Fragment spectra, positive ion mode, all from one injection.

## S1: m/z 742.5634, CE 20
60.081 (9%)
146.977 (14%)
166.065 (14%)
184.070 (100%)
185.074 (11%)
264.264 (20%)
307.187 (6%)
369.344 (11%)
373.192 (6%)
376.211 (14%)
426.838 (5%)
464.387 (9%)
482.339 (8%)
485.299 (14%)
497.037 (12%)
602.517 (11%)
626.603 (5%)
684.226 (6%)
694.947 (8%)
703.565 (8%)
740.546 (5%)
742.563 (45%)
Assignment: Ion formula probably C42H81NO7P+. Class: Glycerophospholipids. This scan alone may not settle the call. Confidence 0.74. Retention time: 16.2 min.
Peaks: 60.081 C3H10N+; 166.065 C12H8N+; 264.264 C18H34N+; 307.187 C18H27O4+; 482.339 C27H49NO4P+; 485.299 C26H46O6P+; 703.565 C40H80O7P+ (loss of C2HN); 742.563 precursor

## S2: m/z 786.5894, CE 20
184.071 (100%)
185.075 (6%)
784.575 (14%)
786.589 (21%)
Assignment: Composition C44H85NO8P+; not identified further. Class: Glycerophospholipids. This scan alone may not settle the call. Confidence 0.92. Retention time: 16.2 min.
Peaks: 184.071 C5H15NO4P+; 786.589 precursor

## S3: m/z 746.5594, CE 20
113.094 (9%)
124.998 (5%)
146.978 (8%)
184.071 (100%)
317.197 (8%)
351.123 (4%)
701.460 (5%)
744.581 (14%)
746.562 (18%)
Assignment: Ion formula probably C41H81NO8P+. Class: Glycerophospholipids. Confidence 0.75. Retention time: 16.2 min.
Peaks: 113.094 C7H13O+; 124.998 C2H6O4P+; 184.071 C5H15NO4P+; 746.562 precursor

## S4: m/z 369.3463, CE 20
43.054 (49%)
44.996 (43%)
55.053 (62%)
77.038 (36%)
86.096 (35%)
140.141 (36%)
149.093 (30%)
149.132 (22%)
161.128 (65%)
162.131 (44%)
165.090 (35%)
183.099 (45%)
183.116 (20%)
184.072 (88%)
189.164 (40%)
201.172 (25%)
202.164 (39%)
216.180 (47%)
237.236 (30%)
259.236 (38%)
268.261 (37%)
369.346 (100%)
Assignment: Small ions: 86.096 C5H12N+, 55.053 C4H7+, 43.054 C3H7+. Retention time: 16.2 min.

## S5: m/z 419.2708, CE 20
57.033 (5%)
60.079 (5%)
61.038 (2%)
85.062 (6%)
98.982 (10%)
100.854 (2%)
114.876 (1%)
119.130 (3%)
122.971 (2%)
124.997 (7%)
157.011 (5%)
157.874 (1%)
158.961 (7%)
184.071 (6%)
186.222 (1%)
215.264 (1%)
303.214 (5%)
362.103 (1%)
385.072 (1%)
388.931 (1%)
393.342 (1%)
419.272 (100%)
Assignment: Small ions: 119.130 C4H15N4+, 60.079 C3H10N+, 57.033 C3H5O+. Retention time: 16.2 min.

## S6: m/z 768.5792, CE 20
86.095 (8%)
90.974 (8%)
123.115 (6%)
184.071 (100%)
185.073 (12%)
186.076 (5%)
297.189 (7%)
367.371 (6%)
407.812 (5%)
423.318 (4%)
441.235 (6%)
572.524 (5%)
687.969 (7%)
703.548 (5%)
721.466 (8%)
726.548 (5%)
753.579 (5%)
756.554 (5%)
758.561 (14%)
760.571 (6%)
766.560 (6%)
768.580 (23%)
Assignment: C44H83NO7P+; most likely C44H82NO7P as [M+H]+. No structure assigned. Confidence 0.75. Retention time: 16.2 min.
Peaks: 86.095 C5H12N+; 123.115 C9H15+; 184.071 C5H15NO4P+; 423.318 C22H48O5P+; 441.235 C23H38O6P+; 768.580 precursor

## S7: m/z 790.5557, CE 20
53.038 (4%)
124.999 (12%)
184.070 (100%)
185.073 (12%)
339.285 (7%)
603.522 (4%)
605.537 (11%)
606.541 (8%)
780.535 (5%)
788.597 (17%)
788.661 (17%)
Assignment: Ion formula probably C42H81NO10P+. Retention time: 16.1 min.

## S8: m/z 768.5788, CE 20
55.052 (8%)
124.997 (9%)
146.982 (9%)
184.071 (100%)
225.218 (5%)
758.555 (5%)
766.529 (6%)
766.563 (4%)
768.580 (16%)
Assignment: C44H83NO7P+; most likely C44H82NO7P as [M+H]+. No structure assigned. This scan alone may not settle the call. Confidence 0.70. Retention time: 16.2 min.
Peaks: 124.997 C2H6O4P+; 146.982 C4H4O4P+; 184.071 C5H15NO4P+; 225.218 C15H29O+; 768.580 precursor

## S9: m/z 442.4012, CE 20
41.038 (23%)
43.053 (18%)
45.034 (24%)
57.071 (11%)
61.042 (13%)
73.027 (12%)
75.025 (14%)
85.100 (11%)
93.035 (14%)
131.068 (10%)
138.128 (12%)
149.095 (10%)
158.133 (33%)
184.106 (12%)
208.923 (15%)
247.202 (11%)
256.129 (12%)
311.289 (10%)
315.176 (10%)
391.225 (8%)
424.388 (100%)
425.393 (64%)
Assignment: Losses from the precursor: H2O to 424.388. Small ions: 138.128 C9H16N+, 85.100 C6H13+, 73.027 C3H5O2+, 57.071 C4H9+, 45.034 C2H5O+, 43.053 C3H7+, 41.038 C3H5+. Retention time: 16.2 min.

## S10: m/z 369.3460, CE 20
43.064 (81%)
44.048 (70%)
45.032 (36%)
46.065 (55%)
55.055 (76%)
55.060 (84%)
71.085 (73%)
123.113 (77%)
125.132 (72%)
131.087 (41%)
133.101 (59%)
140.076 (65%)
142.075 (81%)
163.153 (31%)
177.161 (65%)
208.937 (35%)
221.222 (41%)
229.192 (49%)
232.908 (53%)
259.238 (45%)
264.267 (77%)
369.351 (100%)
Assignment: Ion formula probably C27H45+. This scan alone may not settle the call. Some main peaks are unassigned, so the spectrum may be mixed. Retention time: 16.2 min.

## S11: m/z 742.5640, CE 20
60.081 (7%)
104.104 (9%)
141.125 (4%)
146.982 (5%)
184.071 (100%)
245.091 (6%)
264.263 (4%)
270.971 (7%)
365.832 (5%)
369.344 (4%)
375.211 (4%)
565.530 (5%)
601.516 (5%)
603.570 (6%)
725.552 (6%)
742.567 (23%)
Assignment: C42H81NO7P+; most likely C42H80NO7P as [M+H]+. No structure assigned. Class: Glycerophospholipids. This scan alone may not settle the call. Confidence 0.70. Retention time: 16.2 min.
Peaks: 60.081 C3H10N+; 141.125 C9H17O+; 146.982 C4H4O4P+; 184.071 C5H15NO4P+; 245.091 C11H18O4P+; 565.530 C40H69O+; 601.516 C39H69O4+; 603.570 C40H75O3+; 725.552 C42H78O7P+ (loss of NH3); 742.567 precursor

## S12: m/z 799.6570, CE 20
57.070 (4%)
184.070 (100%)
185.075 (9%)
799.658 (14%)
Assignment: Probably SM 41:2;O2, C46H91N2O6P, as [M+H]+. Confidence 0.76. Retention time: 16.2 min.
Peaks: 57.070 C4H9+; 184.070 C5H15NO4P+; 799.658 precursor

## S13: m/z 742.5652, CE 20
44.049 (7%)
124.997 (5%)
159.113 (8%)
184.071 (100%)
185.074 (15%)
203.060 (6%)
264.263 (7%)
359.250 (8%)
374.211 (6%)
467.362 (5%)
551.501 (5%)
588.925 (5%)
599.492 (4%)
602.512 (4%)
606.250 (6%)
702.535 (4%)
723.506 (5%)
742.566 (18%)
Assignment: C42H81NO7P+; most likely C42H80NO7P as [M+H]+. No structure assigned. Class: Glycerophospholipids. Confidence 0.75. Retention time: 16.2 min.
Peaks: 44.049 C2H6N+; 184.071 C5H15NO4P+; 467.362 C28H52O3P+; 551.501 C35H67O4+; 602.512 C38H68NO4+; 702.535 C39H77NO7P+ (loss of C3H4); 742.566 precursor

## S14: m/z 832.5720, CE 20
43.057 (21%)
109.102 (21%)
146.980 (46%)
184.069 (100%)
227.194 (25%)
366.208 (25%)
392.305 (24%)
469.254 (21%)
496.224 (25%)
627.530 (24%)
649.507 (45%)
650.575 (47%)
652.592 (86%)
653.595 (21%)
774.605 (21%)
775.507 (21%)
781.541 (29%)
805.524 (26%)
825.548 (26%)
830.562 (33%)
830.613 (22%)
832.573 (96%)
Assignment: Ion formula probably C48H83NO8P+. This scan alone may not settle the call. Retention time: 16.2 min.

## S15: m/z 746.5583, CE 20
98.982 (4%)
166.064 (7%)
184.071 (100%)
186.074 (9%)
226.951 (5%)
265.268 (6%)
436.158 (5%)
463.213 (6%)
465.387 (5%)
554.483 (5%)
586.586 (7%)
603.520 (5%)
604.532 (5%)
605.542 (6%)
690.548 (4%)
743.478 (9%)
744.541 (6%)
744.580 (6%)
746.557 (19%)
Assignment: Ion formula probably C41H81NO8P+. Confidence 0.75. The spectrum may be mixed. Retention time: 16.1 min.
Peaks: 184.071 C5H15NO4P+; 586.586 C40H76NO+; 690.548 C38H77NO7P+ (loss of C3H4O); 746.557 precursor

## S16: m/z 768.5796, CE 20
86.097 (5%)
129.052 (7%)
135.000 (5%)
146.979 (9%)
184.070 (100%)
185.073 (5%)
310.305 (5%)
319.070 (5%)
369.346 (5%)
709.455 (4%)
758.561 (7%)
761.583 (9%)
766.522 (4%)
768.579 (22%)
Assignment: C44H83NO7P+; most likely C44H82NO7P as [M+H]+. No structure assigned. Class: Glycerophospholipids. Confidence 0.75. Retention time: 16.2 min.
Peaks: 86.097 C5H12N+; 184.070 C5H15NO4P+; 369.346 C27H45+; 768.579 precursor

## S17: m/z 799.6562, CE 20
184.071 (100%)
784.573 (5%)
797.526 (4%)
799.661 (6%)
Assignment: Ion formula probably C46H92N2O6P+. Confidence 0.65. Retention time: 16.2 min.
Peaks: 184.071 C5H15NO4P+; 799.661 precursor

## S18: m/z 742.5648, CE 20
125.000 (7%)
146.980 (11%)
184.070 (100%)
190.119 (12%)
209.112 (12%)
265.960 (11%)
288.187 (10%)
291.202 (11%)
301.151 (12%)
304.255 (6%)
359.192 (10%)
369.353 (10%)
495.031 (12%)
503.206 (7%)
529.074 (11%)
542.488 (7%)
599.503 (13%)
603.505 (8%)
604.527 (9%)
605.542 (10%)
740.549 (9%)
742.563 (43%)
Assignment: C42H81NO7P+; most likely C42H80NO7P as [M+H]+. No structure assigned. Class: Glycerophospholipids. This scan alone may not settle the call. Confidence 0.70. Retention time: 16.2 min.
Peaks: 125.000 C2H6O4P+; 184.070 C5H15NO4P+; 369.353 C27H45+; 542.488 C36H64NO2+; 599.503 C39H67O4+; 603.505 C35H72O5P+; 604.527 C38H70NO4+; 742.563 precursor

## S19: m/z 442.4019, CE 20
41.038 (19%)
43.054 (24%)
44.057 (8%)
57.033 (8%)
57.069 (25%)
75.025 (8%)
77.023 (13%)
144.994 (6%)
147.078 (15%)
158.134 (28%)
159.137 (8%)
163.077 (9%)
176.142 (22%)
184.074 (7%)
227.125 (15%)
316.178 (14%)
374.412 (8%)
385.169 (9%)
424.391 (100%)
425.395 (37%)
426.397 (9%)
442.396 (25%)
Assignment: Losses from the precursor: H2O to 424.391. Formula candidates: C30H52NO+, score 0.93. If right, neutral C30H51NO, [M+H]+. Under C30H52NO+: fragment formulas: 424.391 C30H50N+, 176.142 C12H18N+, 147.078 C10H11O+, 57.069 C4H9+, 57.033 C3H5O+, 43.054 C3H7+, 41.038 C3H5+. Retention time: 16.2 min.

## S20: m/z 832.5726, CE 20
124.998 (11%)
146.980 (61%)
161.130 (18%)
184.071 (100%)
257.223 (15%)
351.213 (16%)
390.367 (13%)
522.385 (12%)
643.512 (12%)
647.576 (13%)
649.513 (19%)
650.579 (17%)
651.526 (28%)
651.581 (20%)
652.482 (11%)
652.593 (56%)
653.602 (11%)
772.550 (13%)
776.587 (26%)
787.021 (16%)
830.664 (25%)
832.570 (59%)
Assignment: Ion formula probably C48H83NO8P+. Confidence 0.58. Retention time: 16.2 min.
Peaks: 124.998 C2H6O4P+; 161.130 C12H17+; 184.071 C5H15NO4P+; 257.223 C19H29+; 390.367 C26H48NO+; 776.587 C46H83NO6P+ (loss of C2O2)

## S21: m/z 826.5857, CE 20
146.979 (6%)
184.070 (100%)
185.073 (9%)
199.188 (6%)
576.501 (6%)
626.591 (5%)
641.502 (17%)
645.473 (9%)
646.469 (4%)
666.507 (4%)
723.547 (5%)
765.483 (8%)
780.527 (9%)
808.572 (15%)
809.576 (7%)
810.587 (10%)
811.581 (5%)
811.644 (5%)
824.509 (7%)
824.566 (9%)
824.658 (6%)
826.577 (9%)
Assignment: A weak lead: PC 38:4;O, C46H84NO9P, [M+H]+. Confidence 0.65. The spectrum may be mixed. Retention time: 16.2 min.
Peaks: 666.507 C35H73NO8P+; 808.572 C46H83NO8P+ (loss of H2O)

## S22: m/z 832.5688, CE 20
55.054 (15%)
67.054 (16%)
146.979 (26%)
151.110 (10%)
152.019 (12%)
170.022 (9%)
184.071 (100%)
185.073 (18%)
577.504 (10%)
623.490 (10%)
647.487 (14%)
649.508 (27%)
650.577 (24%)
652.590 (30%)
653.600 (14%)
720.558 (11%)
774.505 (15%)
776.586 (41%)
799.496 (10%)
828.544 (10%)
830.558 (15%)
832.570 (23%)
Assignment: Ion formula probably C46H84NNaO8P+. Class: Glycerophospholipids. This ion alone may not settle the call. Confidence 0.86. Retention time: 16.2 min.
Peaks: 55.054 C4H7+; 67.054 C5H7+; 774.505 C42H74NNaO8P+ (loss of C4H10); 832.570 precursor

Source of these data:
Sample origin: Homo sapiens
Mass spectrometer: Bruker TIMS tof MS
Preparation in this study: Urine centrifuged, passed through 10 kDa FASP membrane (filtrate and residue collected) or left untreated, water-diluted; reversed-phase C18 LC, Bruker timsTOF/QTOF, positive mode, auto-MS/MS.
Sample: extract: FASP filtrate; material: urine; sample source: Urine; chromatography: Reversed phase; Bruker Intensity Solo 1.8 C18-2 (2.1 × 100 mm 1.8 μm 90 Å); factor: Metabolite peak Area
Study: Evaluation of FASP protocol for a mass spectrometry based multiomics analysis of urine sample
